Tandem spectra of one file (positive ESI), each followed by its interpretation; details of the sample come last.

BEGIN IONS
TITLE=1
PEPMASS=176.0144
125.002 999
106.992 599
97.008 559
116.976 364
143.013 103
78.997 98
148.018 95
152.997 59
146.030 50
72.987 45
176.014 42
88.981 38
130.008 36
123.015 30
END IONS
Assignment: Reads as calcium adduct ion (CaC8H8O2+). Observed at 3.9 min.

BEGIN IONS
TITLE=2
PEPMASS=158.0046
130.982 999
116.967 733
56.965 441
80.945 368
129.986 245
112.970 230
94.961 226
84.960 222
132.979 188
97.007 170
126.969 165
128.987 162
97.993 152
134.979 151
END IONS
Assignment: Reads as inorganic or metal-containing ion. Observed at 4.2 min.

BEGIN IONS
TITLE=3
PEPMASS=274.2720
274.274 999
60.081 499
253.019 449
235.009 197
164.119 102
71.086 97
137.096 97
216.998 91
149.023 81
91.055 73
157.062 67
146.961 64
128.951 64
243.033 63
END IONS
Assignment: Ion formula probably C16H36NO2+. Observed at 7.2 min.

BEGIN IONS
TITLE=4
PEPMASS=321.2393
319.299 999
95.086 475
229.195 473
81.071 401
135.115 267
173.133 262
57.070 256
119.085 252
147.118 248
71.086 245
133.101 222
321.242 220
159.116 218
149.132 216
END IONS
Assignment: The ion is C20H33O3+. Observed at 8.1 min.
Peak formulas, by exact mass: 57.070 C4H9+ | 71.086 C5H11+ | 81.071 C6H9+ | 95.086 C7H11+ | 133.101 C10H13+ loss of C10H20O3 | 147.118 C11H15+ loss of C9H18O3 | 149.132 C11H17+ loss of C9H16O3 | 159.116 C12H15+ loss of C8H18O3 | 173.133 C13H17+ loss of C7H16O3 | 229.195 C17H25+ loss of C3H8O3 | 321.242 precursor

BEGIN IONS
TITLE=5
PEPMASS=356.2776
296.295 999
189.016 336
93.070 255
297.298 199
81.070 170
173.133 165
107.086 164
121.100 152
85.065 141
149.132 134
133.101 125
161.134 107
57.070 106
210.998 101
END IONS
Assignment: Ion formula probably C20H38NO4+. Observed at 8.1 min.
Peak formulas, by exact mass: 57.070 C4H9+ | 81.070 C6H9+ | 85.065 C5H9O+ | 93.070 C7H9+ | 107.086 C8H11+ | 133.101 C10H13+ | 149.132 C11H17+ | 173.133 C13H17+ loss of C7H21NO4

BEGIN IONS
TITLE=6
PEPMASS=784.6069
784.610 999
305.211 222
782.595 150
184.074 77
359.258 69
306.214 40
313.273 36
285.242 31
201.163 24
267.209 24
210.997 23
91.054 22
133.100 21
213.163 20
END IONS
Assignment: Fragments with one fitting formula: 91.054 C7H7+. Observed at 10.6 min.

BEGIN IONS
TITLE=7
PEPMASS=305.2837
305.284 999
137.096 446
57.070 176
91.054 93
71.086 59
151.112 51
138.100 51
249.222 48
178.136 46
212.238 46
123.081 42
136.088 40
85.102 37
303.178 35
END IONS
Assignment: Ion formula probably C21H37O+. Observed at 12.9 min.
Peak formulas, by exact mass: 57.070 C4H9+ | 71.086 C5H11+ | 85.102 C6H13+ | 91.054 C7H7+ | 123.081 C8H11O+ loss of C13H26 | 137.096 C9H13O+ loss of C12H24 | 151.112 C10H15O+ loss of C11H22 | 178.136 C12H18O+• | 249.222 C17H29O+ loss of C4H8 | 305.284 precursor

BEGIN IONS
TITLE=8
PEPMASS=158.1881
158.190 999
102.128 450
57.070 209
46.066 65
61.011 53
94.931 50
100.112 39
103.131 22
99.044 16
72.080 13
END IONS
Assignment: Ion C10H24N+, likely [M+H]+ of C10H23N; structure open. Class: Organonitrogen compounds. Observed at 13.1 min.
Peak formulas, by exact mass: 46.066 C2H8N+ loss of C8H16 | 57.070 C4H9+ loss of C6H15N | 100.112 C6H14N+ loss of C4H10 | 102.128 C6H16N+ loss of C4H8 | 158.190 precursor
Ranked candidates for C10H23N [M+H]+: N-butyl-N-ethylbutan-1-amine, CCCCN(CC)CCCC, p=8% | N,N-dipropylbutan-1-amine, CCCCN(CCC)CCC, p=6% | something else, p=86%

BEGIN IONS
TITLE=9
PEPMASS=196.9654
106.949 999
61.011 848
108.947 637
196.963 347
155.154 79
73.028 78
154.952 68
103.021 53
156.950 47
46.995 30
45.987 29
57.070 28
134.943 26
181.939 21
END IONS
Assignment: Not annotated. Observed at 13.2 min.

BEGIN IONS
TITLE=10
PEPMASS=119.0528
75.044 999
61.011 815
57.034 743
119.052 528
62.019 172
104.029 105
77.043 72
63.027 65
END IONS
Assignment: Ion C5H11OS+, likely [M+H]+ of C5H10OS; structure open. Observed at 13.4 min.
Peak formulas, by exact mass: 57.034 C3H5O+ loss of C2H6S | 61.011 C2H5S+ loss of C3H6O | 63.027 C2H7S+ loss of C3H4O | 77.043 C3H9S+ loss of C2H2O | 119.052 precursor

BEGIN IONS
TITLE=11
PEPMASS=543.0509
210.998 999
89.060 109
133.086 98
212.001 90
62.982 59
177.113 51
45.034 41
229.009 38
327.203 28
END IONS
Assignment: Fragments with one fitting formula: 133.086 C6H13O3+, 89.060 C4H9O2+. Observed at 14.5 min.

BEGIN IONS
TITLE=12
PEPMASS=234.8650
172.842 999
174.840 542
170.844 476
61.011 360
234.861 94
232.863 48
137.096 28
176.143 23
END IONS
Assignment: Reads as inorganic or metal-containing ion. Observed at 14.5 min.

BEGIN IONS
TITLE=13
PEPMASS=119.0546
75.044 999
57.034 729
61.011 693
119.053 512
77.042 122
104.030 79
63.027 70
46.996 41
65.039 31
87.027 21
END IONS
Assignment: Ion C5H11OS+, likely [M+H]+ of C5H10OS; structure open. Observed at 15.1 min.
Peak formulas, by exact mass: 46.996 CH3S+ loss of C4H8O | 57.034 C3H5O+ loss of C2H6S | 61.011 C2H5S+ loss of C3H6O | 63.027 C2H7S+ loss of C3H4O | 77.042 C3H9S+ loss of C2H2O | 119.053 precursor

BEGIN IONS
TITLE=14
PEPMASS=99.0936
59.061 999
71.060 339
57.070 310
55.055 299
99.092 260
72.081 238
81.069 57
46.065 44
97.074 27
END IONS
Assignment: Fragments with one fitting formula: 72.081 C4H10N+, 71.060 C3H7N2+, 59.061 C2H7N2+, 55.055 C4H7+. Observed at 15.2 min.

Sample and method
Organism: Taonia atomaria
Acquired on: LCMS-qTOF
Preparation in this study: Algal surface extracted for 5 seconds with methanol; analysed by LC-qTOF mass spectrometry.
Study design: Surface metabolites of the brown alga Taonia atomaria were extracted by a brief methanol rinse and profiled by LC-MS as part of the COHESION project.
This injection: extract: methanol, 5 s surface rinse; material: algal surface extract
Project: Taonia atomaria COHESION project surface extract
